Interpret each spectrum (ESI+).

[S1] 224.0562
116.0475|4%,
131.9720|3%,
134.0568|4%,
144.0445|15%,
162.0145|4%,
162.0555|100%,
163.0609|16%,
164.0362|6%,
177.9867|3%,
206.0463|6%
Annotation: Tentative composition C10H10NO5+. This scan alone may not settle the call. Eluted at 38 s.
Peaks:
144.0445: C9H6NO+ (CH4O4 lost)
162.0555: C9H8NO2+ (CH2O3 lost)
206.0463: C10H8NO4+ (H2O lost)

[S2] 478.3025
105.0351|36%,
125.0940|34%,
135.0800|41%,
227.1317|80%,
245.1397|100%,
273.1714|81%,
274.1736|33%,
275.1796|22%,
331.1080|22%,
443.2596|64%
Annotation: Tentative composition C23H44NO9+. This ion alone may not settle the call. Eluted at 266 s.

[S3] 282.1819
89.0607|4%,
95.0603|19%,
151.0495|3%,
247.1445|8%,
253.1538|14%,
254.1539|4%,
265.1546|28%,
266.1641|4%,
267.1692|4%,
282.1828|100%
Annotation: Tentative composition C14H24N3O3+. Eluted at 159 s.
Peaks:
95.0603: C5H7N2+
247.1445: C14H19N2O2+ (H2O + NH3 lost)
265.1546: C14H21N2O3+ (NH3 lost)
266.1641: C14H22N2O3+•
282.1828: C14H24N3O3+ precursor

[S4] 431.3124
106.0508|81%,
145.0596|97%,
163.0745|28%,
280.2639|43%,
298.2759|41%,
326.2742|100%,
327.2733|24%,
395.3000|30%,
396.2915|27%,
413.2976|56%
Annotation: Small ions: 106.0508 C3H8NO3+. No formula scored well. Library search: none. Eluted at 310 s.

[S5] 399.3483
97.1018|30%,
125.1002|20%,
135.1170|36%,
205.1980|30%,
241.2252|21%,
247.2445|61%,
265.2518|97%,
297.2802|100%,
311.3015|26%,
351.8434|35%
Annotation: The ion is C24H47O4+. Eluted at 518 s.

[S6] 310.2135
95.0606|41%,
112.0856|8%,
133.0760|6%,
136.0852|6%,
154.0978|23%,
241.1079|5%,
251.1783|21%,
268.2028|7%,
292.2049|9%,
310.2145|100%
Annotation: C16H28N3O3+; most likely C16H27N3O3 as [M+H]+. No structure assigned. Eluted at 168 s.
Peaks:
95.0606: C5H7N2+
133.0760: C8H9N2+
154.0978: C7H12N3O+
268.2028: C14H26N3O2+ (C2H2O lost)
310.2145: C16H28N3O3+ precursor

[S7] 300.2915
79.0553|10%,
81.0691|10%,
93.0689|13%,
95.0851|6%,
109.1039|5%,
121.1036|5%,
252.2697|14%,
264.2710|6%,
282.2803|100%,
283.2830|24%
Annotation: C18H38NO2+; most likely C18H37NO2 as [M+H]+. No structure assigned. Eluted at 279 s.
Peaks:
79.0553: C6H7+
95.0851: C7H11+
252.2697: C17H34N+ (CH4O2 lost)
282.2803: C18H36NO+ (H2O lost)

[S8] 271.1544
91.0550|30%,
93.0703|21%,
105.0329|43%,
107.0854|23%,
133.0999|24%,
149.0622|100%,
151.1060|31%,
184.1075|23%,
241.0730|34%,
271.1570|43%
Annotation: Small ions: 107.0854 C8H11+, 93.0703 C7H9+, 91.0550 C7H7+. Possible markers: 91.0550 (benzyl or tropylium). No formula scored well. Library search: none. Eluted at 190 s.

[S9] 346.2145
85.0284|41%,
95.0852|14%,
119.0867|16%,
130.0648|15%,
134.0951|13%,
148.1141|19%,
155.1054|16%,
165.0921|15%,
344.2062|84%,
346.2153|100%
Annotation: Small ions: 165.0921 C10H13O2+, 130.0648 C9H8N+, 95.0852 C7H11+, 85.0284 C4H5O2+. Possible markers: 130.0648 (indole methylene). No formula scored well. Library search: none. Eluted at 170 s.

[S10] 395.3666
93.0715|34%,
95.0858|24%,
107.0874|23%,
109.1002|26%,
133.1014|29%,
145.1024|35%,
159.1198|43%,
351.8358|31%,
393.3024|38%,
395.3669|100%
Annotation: Tentative composition C29H47+. This scan alone may not settle the call. Some main peaks are unassigned, so the spectrum may be mixed. Eluted at 486 s.

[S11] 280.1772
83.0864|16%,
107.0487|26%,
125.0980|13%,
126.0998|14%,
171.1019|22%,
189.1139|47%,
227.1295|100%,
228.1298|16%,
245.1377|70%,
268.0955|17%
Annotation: Tentative composition C12H26NO6+. Eluted at 176 s.

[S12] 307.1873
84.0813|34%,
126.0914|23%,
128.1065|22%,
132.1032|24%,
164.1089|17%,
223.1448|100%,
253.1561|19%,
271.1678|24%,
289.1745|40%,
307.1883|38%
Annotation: Tentative composition C13H27N2O6+. This scan alone may not settle the call. Eluted at 31 s.
Peaks:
84.0813: C5H10N+
126.0914: C7H12NO+
128.1065: C7H14NO+
132.1032: C6H14NO2+
223.1448: C12H19N2O2+ (CH8O4 lost)
253.1561: C13H21N2O3+ (3 H2O lost)
307.1883: C13H27N2O6+ precursor

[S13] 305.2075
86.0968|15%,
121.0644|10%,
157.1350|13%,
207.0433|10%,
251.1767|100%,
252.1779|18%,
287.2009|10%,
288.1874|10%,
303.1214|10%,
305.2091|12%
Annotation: Tentative formulas, best first: C14H29N2O5+ (37% of fragment height). The first would be C14H28N2O5 as [M+H]+. Under C14H29N2O5+: assigned ions: 251.1767 C14H23N2O2+, 121.0644 C8H9O+, 86.0968 C5H12N+. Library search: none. Eluted at 147 s.

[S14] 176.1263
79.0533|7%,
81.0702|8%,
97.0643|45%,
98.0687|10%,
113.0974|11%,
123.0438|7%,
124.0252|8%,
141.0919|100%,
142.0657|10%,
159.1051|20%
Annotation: No formula scored well. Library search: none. Eluted at 158 s.

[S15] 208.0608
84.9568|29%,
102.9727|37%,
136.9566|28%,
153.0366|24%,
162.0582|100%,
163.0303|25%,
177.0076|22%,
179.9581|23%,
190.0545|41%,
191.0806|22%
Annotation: Tentative composition C10H10NO4+. This scan alone may not settle the call. Some main peaks are unassigned, so the spectrum may be mixed. Eluted at 132 s.

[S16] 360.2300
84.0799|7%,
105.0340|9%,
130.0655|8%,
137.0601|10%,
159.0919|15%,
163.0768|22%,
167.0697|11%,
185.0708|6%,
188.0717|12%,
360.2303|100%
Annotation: Small ions: 159.0919 C10H11N2+, 130.0655 C9H8N+. Possible markers: 159.0919 (tryptophan immonium), 130.0655 (indole methylene). No formula scored well. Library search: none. Eluted at 174 s.

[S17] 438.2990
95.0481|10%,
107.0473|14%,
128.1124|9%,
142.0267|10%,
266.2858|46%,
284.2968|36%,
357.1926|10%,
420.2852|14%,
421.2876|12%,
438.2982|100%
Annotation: Tentative formulas, best first: C23H40N3O5+ (56% of fragment height). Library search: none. Eluted at 318 s.

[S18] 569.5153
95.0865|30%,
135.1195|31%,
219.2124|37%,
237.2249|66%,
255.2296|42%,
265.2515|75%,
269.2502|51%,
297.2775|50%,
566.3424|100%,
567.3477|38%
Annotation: Tentative composition C35H69O5+. Some main peaks are unassigned, so the spectrum may be mixed. Eluted at 585 s.

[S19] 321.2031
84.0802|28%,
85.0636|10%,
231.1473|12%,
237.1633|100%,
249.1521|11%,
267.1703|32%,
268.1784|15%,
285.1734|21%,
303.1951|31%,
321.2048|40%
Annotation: The ion is C14H29N2O6+. This scan alone may not settle the call. Eluted at 46 s.

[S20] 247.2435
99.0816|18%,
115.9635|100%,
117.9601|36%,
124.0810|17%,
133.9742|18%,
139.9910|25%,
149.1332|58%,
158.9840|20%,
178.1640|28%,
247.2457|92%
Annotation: Small ions: 149.1332 C11H17+. No formula scored well. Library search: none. Eluted at 418 s.

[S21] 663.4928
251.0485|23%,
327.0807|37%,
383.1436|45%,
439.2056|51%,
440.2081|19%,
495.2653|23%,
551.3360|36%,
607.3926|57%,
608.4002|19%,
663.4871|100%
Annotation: No formula scored well. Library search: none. Eluted at 544 s.

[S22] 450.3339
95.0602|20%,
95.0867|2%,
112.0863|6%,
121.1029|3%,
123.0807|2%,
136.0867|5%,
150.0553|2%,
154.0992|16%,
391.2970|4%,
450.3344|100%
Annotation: Small ions: 136.0867 C7H10N3+, 123.0807 C8H11O+, 95.0602 C5H7N2+. Tentative formulas, best first: C25H44N3O4+ (59% of fragment height). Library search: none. Eluted at 223 s.

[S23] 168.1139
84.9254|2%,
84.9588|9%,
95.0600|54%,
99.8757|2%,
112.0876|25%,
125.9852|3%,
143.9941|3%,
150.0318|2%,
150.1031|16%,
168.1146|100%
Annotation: Tentative composition C8H14N3O+. The call may need more than this one scan. Eluted at 31 s.
Candidates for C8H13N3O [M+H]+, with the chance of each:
N-[2-(1H-imidazol-5-yl)ethyl]propanamide, CCC(=O)NCCc1cnc[nH]1 (in silico) (0.11)
none of these (0.89)
Peaks:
95.0600: C5H7N2+ (C3H7NO lost)
112.0876: C5H10N3+ (C3H4O lost)
150.1031: C8H12N3+ (H2O lost)
168.1146: C8H14N3O+ precursor

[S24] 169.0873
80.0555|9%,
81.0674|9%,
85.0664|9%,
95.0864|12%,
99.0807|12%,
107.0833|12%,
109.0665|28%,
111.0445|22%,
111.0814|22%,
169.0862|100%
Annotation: The ion is C9H13O3+. This scan alone may not settle the call. Eluted at 571 s.

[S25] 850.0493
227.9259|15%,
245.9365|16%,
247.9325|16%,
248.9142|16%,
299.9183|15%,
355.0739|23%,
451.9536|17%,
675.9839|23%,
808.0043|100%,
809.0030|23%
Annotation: Neutral losses: C3H6 to 808.0043. No formula scored well. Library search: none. Eluted at 593 s.

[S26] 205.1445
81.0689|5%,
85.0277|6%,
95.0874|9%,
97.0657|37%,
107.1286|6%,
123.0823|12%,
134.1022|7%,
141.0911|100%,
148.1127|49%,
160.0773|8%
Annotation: C10H21O4+; most likely C10H20O4 as [M+H]+. No structure assigned. Eluted at 174 s.
Peaks:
85.0277: C4H5O2+
97.0657: C6H9O+
141.0911: C8H13O2+ (C2H8O2 lost)

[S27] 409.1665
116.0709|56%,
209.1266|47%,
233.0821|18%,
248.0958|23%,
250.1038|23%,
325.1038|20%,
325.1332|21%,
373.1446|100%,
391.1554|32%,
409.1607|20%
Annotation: Neutral losses: H2O to 391.1554, 2 H2O to 373.1446. Small ions: 116.0709 C5H10NO2+. No formula scored well. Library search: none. Eluted at 153 s.

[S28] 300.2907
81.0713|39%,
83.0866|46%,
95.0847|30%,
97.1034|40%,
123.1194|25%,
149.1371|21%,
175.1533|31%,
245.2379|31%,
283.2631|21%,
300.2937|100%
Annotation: Neutral losses: NH3 to 283.2631. No formula scored well. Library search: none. Eluted at 373 s.

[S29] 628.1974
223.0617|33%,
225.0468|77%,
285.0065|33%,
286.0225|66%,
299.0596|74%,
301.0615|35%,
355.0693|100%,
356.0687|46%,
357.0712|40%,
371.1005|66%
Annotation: Likely siloxane background ion. This scan alone may not settle the call. Eluted at 476 s.

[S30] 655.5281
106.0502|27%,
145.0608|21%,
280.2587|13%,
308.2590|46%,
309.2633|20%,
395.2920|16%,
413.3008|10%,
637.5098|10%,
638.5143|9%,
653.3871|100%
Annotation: C37H71N2O7+; most likely C37H70N2O7 as [M+H]+. No structure assigned. Eluted at 555 s.

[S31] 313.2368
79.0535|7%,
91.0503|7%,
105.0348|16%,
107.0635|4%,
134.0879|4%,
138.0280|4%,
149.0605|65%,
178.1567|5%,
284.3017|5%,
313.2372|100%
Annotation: No formula scored well. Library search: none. Eluted at 314 s.

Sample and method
Species: Homo sapiens
Instrument: maXis
Preparation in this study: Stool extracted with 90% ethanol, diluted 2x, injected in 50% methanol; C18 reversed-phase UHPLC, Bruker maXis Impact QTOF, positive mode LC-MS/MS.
Cesarean delivery: Yes
Clinical group: rotavirus vaccine responder
Material: stool
Treatment: antibiotic use: Never
Extract: 90% ethanol
Title: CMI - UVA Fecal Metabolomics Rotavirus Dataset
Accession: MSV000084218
